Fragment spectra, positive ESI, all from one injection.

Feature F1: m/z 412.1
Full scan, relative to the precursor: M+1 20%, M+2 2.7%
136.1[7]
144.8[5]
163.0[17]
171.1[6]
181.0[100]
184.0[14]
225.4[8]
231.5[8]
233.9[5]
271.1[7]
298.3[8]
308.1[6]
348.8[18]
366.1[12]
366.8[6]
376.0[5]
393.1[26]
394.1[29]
Ion formula probably C18H22NO10+. The call may need more than this one scan. It comes off at 42.0 min. CE 35.

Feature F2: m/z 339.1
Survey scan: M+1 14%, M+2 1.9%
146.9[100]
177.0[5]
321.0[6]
Ion formula probably C16H19O8+. The call may need more than this one scan. It comes off at 41.7 min. CE 35.

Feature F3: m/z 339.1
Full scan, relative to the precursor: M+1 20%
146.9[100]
Ion formula probably C16H19O8+. The call may need more than this one scan. It comes off at 41.5 min. CE 35.

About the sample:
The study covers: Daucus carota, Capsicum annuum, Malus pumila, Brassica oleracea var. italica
Acquired on: LTQ-FT (Thermo Fisher Scientific)
This injection: organism: Daucus carota; tissue: root; isolate: KDRI2022_SE62_KP004
Project: LC-MS analysis of 15 vegetables and fruits
